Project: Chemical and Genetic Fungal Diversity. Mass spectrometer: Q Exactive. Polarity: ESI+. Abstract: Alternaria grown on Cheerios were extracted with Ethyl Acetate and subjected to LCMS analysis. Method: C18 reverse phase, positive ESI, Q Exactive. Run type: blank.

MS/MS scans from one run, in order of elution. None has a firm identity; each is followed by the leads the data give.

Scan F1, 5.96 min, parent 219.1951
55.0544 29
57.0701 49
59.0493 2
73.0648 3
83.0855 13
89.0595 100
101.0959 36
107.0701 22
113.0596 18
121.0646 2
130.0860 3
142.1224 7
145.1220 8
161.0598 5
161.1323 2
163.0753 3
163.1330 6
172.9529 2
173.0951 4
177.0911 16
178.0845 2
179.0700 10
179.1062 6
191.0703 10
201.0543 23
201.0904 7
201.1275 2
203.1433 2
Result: Tentatively 1-[2-(2-butoxyethoxy)ethoxy]butane, CCCCOCCOCCOCCCC (C12H26O3, [M+H]+).
Structure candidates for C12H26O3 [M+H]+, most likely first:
  1-[2-(2-butoxyethoxy)ethoxy]butane, CCCCOCCOCCOCCCC 0.70
  other 0.30
Peak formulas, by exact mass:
  163.1330 C8H19O3+ (C4H8 lost)
  145.1220 C8H17O2+ (C4H10O lost)
  107.0701 C4H11O3+
  101.0959 C6H13O+
  83.0855 C6H11+
  57.0701 C4H9+
  55.0544 C4H7+

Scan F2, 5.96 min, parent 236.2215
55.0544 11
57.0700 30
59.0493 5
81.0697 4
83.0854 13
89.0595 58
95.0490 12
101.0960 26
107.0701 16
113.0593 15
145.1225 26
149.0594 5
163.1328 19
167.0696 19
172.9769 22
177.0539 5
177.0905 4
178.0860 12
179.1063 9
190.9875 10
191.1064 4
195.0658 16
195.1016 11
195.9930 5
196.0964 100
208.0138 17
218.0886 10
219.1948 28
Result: The ion is C12H30NO3+.

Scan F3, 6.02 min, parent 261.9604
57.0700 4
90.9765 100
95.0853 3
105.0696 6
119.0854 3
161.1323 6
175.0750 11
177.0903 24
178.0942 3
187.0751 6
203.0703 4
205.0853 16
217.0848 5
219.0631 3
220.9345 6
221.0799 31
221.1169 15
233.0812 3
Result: Unassigned.
